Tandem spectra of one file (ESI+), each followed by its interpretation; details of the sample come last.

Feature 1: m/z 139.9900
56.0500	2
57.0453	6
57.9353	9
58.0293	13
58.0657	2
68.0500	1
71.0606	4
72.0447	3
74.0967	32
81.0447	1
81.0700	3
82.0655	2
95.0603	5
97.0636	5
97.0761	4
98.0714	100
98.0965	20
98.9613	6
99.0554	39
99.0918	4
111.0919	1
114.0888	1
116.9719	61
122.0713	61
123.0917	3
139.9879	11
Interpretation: Unknown. Observed at 434 s.

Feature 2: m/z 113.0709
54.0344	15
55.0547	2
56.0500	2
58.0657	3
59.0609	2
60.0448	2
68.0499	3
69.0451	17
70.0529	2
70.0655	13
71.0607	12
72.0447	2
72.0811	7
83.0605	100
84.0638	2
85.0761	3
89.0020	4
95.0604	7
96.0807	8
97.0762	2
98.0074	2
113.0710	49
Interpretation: Ion C5H9N2O+, likely [M+H]+ of C5H8N2O; structure open. (p = 0.77). Observed at 434 s.
Peak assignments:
113.0710 = C5H9N2O+ precursor
95.0604 = C5H7N2+ (loss of H2O)
83.0605 = C4H7N2+ (loss of CH2O)
71.0607 = C3H7N2+ (loss of C2H2O)
70.0655 = C4H8N+ (loss of HNCO)
69.0451 = C3H5N2+ (loss of C2H4O)
54.0344 = C3H4N+ (loss of C2H5NO)

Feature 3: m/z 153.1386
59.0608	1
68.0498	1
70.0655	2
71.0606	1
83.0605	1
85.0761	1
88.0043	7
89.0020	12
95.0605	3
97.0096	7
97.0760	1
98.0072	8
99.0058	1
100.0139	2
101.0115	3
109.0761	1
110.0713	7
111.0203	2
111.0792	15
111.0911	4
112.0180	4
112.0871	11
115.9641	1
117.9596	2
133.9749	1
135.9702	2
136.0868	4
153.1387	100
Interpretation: Composition C9H17N2+; not identified further. Another ion of the same compound would help confirm this. Observed at 435 s.

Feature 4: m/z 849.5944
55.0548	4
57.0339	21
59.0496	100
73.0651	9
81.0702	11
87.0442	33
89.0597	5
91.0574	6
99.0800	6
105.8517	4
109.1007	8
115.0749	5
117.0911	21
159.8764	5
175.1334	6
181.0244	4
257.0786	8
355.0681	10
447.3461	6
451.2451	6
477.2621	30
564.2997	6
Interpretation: Fragments with one fitting formula: 109.1007 C8H13+, 89.0597 C4H9O2+, 87.0442 C4H7O2+, 81.0702 C6H9+, 73.0651 C4H9O+, 59.0496 C3H7O+, 57.0339 C3H5O+. Observed at 436 s.

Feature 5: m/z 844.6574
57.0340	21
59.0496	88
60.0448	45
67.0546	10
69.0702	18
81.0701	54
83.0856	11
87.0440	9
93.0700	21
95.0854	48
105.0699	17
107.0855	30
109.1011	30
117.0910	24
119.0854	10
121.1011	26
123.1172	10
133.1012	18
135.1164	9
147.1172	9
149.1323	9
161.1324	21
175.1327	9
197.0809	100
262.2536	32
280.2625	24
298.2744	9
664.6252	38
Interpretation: Fragments with one fitting formula: 161.1324 C12H17+, 149.1323 C11H17+, 147.1172 C11H15+, 135.1164 C10H15+, 133.1012 C10H13+, 123.1172 C9H15+, 121.1011 C9H13+, 119.0854 C9H11+, 109.1011 C8H13+, 107.0855 C8H11+, 105.0699 C8H9+, 95.0854 C7H11+, 93.0700 C7H9+, 87.0440 C4H7O2+, 83.0856 C6H11+, 81.0701 C6H9+, 69.0702 C5H9+, 67.0546 C5H7+, 60.0448 C2H6NO+, 59.0496 C3H7O+, 57.0340 C3H5O+. Observed at 437 s.

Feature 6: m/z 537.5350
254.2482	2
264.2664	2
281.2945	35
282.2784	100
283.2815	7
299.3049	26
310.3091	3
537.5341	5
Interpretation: [M+H]+ of C34H68N2O2; a weak lead is N-[2-(hexadecanoylamino)ethyl]hexadecanamide, CCCCCCCCCCCCCCCC(=O)NCCNC(=O)CCCCCCCCCCCCCCC or something close to it. Class: Fatty Acyls. (p = 0.68). Observed at 439 s.
Peak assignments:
537.5341 = C34H69N2O2+ precursor
299.3049 = C18H39N2O+
282.2784 = C18H36NO+
281.2945 = C18H37N2+
Ranked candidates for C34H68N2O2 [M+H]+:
N-[2-(hexadecanoylamino)ethyl]hexadecanamide, CCCCCCCCCCCCCCCC(=O)NCCNC(=O)CCCCCCCCCCCCCCC, p=0.68
other, p=0.32

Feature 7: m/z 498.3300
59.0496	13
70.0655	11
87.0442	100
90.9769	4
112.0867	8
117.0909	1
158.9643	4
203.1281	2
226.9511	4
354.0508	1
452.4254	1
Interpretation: Tentative composition C23H48NO10+. A better scan would help confirm this. (p = 0.50). Observed at 439 s.
Peak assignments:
87.0442 = C4H7O2+
59.0496 = C3H7O+

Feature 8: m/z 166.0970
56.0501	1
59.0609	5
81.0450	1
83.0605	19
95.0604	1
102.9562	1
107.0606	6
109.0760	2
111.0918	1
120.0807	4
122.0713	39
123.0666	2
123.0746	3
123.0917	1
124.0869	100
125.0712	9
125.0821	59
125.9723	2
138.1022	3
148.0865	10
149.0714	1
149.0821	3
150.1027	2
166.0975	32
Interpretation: Ion C8H12N3O+, likely [M+H]+ of C8H11N3O; structure open. (p = 0.89). Observed at 440 s.
Peak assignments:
166.0975 = C8H12N3O+ precursor
148.0865 = C8H10N3+ (loss of H2O)
125.0712 = C6H9N2O+ (loss of C2H3N)
124.0869 = C6H10N3+ (loss of C2H2O)
122.0713 = C6H8N3+ (loss of C2H4O)
107.0606 = C6H7N2+ (loss of C2H5NO)
83.0605 = C4H7N2+ (loss of C4H5NO)
59.0609 = C2H7N2+ (loss of C6H5NO)
Ranked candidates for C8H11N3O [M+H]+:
N-(2,5-dimethylpyrimidin-4-yl)acetamide, CC(=O)Nc1nc(C)ncc1C (in silico), p=0.09
CC(=O)Nc1cnc(C)nc1C (in silico), p=0.04
CC(=O)Nc1nc(C)cnc1C (in silico), p=0.04
other, p=0.83

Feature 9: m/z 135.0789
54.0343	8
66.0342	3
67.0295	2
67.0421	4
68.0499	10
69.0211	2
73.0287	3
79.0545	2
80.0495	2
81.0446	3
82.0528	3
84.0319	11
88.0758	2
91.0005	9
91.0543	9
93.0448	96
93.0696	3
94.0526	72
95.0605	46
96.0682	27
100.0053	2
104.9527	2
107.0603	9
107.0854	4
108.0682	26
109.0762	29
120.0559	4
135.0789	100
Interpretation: Losses from the precursor: HCN to 108.0682. Fragments with one fitting formula: 107.0603 C6H7N2+, 95.0605 C5H7N2+, 93.0448 C5H5N2+, 91.0543 C7H7+, 68.0499 C4H6N+. Observed at 441 s.

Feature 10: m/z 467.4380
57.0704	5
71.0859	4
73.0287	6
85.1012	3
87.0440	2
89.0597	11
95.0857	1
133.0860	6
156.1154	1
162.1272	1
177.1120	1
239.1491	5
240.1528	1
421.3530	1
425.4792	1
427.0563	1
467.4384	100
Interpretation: Fragments with one fitting formula: 162.1272 C11H16N+, 95.0857 C7H11+, 89.0597 C4H9O2+, 87.0440 C4H7O2+, 85.1012 C6H13+, 73.0287 C3H5O2+, 71.0859 C5H11+, 57.0704 C4H9+. Commonly read as 89.0597 (polyethylene glycol unit), though other structures fit. Observed at 445 s.

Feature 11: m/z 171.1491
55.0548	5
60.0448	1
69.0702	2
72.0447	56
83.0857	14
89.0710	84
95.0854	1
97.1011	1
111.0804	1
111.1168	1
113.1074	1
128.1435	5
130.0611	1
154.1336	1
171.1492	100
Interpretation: Ion C9H19N2O+, likely [M+H]+ of C9H18N2O; structure open. (p = 0.90). Observed at 446 s.
Peak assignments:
171.1492 = C9H19N2O+ precursor
128.1435 = C8H18N+ (loss of HNCO)
89.0710 = C3H9N2O+ (loss of C6H10)
83.0857 = C6H11+ (loss of C3H8N2O)
72.0447 = C3H6NO+ (loss of C6H13N)
55.0548 = C4H7+ (loss of C5H12N2O)
Ranked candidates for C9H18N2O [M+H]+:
3-Cyclohexyl-1,1-dimethylurea, CN(C)C(=O)NC1CCCCC1, p=0.28
other, p=0.72

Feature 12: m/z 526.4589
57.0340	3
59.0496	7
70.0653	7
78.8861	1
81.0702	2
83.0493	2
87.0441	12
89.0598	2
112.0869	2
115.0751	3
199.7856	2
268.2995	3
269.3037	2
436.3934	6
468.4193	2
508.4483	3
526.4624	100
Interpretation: Losses from the precursor: H2O to 508.4483. Ranked ion formulas (unconfirmed): C35H60NO2+, score 0.82. If right, neutral C35H59NO2, [M+H]+. Under C35H60NO2+: fragments: 468.4193 C32H54NO+, 436.3934 C31H50N+, 268.2995 C18H38N+, 115.0751 C6H11O2+, 87.0441 C4H7O2+, 83.0493 C5H7O+, 81.0702 C6H9+, 70.0653 C4H8N+, 59.0496 C3H7O+, 57.0340 C3H5O+. Observed at 447 s.

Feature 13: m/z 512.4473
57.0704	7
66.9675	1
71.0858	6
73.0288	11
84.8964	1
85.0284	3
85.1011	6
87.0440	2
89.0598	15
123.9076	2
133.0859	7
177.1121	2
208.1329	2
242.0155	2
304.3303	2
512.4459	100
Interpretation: Fragments with one fitting formula: 89.0598 C4H9O2+, 87.0440 C4H7O2+, 85.1011 C6H13+, 85.0284 C4H5O2+, 73.0288 C3H5O2+, 71.0858 C5H11+, 57.0704 C4H9+. Commonly read as 89.0598 (polyethylene glycol unit), though other structures fit. Observed at 449 s.

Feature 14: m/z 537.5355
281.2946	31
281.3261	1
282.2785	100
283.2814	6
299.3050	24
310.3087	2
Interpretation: [M+H]+ of C34H68N2O2; a weak lead is N-[2-(hexadecanoylamino)ethyl]hexadecanamide, CCCCCCCCCCCCCCCC(=O)NCCNC(=O)CCCCCCCCCCCCCCC or something close to it. (p = 0.68). Observed at 449 s.
Peak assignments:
299.3050 = C18H39N2O+
282.2785 = C18H36NO+
281.2946 = C18H37N2+
Ranked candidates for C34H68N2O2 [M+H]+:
N-[2-(hexadecanoylamino)ethyl]hexadecanamide, CCCCCCCCCCCCCCCC(=O)NCCNC(=O)CCCCCCCCCCCCCCC, p=0.68
other, p=0.32

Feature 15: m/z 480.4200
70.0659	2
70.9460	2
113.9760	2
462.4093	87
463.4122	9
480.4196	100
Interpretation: Tentative composition C33H54NO+. (p = 0.89). Observed at 449 s.
Peak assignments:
480.4196 = C33H54NO+ precursor
462.4093 = C33H52N+ (loss of H2O)
Ranked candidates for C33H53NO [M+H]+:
2-[methyl(octadecyl)amino]-1,2-diphenylethanol, CCCCCCCCCCCCCCCCCCN(C)C(c1ccccc1)C(O)c1ccccc1, p=0.28
2-(dibenzylamino)nonadecan-3-ol, CCCCCCCCCCCCCCCCC(O)C(C)N(Cc1ccccc1)Cc1ccccc1, p=0.06
3-(dibenzylamino)nonadecan-4-ol, CCCCCCCCCCCCCCCC(O)C(CC)N(Cc1ccccc1)Cc1ccccc1, p=0.03
other, p=0.63

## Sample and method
Instrument: Q Exactive
Study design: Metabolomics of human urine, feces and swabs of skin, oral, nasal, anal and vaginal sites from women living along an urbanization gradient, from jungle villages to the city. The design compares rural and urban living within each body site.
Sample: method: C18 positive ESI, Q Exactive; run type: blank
Study: Amerindians UrbanizationGradient
Accession: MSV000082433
